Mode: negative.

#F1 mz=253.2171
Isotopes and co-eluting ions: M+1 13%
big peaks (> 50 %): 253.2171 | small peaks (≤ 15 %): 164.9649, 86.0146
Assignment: Ion formula probably C16H29O2-. This scan alone may not settle the call. Elutes at 113 s. CE 40.

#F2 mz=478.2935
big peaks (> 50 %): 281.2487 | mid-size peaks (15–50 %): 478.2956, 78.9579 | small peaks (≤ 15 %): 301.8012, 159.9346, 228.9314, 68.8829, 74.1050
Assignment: Ion C23H45NO7P-, likely [M-H]- of C23H46NO7P; structure open. This scan alone may not settle the call. Elutes at 117 s. CE 40.
Peak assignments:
m/z 281.2487 C18H33O2-
m/z 478.2956 C23H45NO7P- (precursor)

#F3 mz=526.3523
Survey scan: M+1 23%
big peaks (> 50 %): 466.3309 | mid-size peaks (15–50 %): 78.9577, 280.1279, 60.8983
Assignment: A weak lead: LPC O-16:0, C24H52NO6P, [M+HCOO]-. This scan alone may not settle the call. Elutes at 119 s. CE 40.
Peak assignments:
m/z 466.3309 C23H49NO6P- (loss of C2H4O2)

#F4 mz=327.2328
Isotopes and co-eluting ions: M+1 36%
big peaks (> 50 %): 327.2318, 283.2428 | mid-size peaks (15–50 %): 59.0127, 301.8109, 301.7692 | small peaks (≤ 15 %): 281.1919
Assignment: The ion is C22H31O2-. This scan alone may not settle the call. Elutes at 116 s. CE 40.

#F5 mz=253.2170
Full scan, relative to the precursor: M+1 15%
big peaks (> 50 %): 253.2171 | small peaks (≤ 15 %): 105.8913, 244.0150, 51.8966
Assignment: Ion formula probably C16H29O2-. This scan alone may not settle the call. Elutes at 117 s. CE 40.

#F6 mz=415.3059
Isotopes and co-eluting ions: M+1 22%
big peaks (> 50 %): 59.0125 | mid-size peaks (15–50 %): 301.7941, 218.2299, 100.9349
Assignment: Ion formula probably C23H43O6-. This scan alone may not settle the call. Elutes at 119 s. CE 40.

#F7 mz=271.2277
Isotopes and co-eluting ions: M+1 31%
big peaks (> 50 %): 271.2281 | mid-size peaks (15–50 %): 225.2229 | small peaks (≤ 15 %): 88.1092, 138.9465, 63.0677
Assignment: Ion formula probably C16H31O3-. Elutes at 113 s. CE 40.
Peak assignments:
m/z 225.2229 C15H29O- (loss of CH2O2)
m/z 271.2281 C16H31O3- (precursor)

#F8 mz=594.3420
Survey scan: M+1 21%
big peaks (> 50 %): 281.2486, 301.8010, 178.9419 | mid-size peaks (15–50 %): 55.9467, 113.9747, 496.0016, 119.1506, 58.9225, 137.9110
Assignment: A weak lead: PE 22:1, C27H52NO8P, [M+HCOO]-. Much of the strong signal is not assigned to this ion. Elutes at 116 s. CE 40.

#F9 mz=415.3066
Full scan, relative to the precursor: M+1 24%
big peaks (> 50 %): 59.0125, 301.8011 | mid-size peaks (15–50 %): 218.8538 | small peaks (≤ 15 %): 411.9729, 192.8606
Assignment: Ion formula probably C23H43O6-. This scan alone may not settle the call. Much of the strong signal is not assigned to this ion. Elutes at 115 s. CE 40.

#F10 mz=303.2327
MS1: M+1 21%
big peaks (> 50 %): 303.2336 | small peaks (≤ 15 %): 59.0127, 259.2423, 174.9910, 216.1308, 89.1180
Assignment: The ion is C20H31O2-. This scan alone may not settle the call. Elutes at 118 s. CE 40.

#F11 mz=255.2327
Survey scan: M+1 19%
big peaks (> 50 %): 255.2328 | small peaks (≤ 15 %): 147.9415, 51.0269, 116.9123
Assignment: Ion formula probably C16H31O2-. This scan alone may not settle the call. Elutes at 115 s. CE 40.

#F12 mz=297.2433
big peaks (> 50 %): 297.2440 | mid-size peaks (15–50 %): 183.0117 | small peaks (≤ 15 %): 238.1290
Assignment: The ion is C18H33O3-. This scan alone may not settle the call. Elutes at 120 s. CE 40.

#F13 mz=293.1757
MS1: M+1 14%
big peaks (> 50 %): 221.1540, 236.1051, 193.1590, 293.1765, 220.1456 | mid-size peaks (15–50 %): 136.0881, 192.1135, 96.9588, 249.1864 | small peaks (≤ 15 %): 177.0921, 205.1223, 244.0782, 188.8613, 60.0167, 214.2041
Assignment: Candidate ion formulas, none certain: C17H25O4- 0.48. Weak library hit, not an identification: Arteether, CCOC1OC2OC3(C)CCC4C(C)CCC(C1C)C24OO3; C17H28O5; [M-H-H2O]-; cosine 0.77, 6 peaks. Elutes at 118 s. CE 40.

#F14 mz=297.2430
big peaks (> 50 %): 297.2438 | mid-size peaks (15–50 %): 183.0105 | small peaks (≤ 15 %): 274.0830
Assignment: The ion is C18H33O3-. This scan alone may not settle the call. Elutes at 114 s. CE 40.

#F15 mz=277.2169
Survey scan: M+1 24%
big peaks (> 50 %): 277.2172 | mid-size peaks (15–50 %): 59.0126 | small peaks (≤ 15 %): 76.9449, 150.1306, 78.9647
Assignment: The ion is C18H29O2-. This scan alone may not settle the call. Elutes at 119 s. CE 40.

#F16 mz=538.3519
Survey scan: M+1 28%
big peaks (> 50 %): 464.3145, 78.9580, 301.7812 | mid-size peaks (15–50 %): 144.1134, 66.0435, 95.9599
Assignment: Ion formula probably C26H53NO8P-. Elutes at 114 s. CE 40.
Peak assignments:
m/z 78.9580 O3P-
m/z 464.3145 C23H47NO6P- (loss of C3H6O2)

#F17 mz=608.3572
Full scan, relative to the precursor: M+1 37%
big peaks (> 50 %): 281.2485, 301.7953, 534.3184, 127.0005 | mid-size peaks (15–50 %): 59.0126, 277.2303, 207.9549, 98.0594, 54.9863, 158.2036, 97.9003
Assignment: The ion is C29H55NO10P-. This scan alone may not settle the call. Elutes at 116 s. CE 40.

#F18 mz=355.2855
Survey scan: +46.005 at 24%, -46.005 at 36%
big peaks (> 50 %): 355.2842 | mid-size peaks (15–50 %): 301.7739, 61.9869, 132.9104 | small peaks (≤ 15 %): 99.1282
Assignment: Ion formula probably C21H39O4-. This scan alone may not settle the call. Elutes at 116 s. CE 40.

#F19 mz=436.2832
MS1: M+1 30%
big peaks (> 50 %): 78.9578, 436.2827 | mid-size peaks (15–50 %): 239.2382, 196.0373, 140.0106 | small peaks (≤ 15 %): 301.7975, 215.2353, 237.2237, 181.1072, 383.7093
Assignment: The ion is C21H43NO6P-. This scan alone may not settle the call. Elutes at 113 s. CE 40.

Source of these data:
Organism: Homo sapiens; Rickettsia parkeri
Mass spectrometer: Thermo Q Exactive HF hybrid Orbitrap
Preparation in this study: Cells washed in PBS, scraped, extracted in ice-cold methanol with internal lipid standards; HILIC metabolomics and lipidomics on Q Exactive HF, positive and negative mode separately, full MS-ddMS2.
Treatment: Rickettsia parkeri infection
Strain: A549
Material: A549 cells
Time: 4 days
Dataset: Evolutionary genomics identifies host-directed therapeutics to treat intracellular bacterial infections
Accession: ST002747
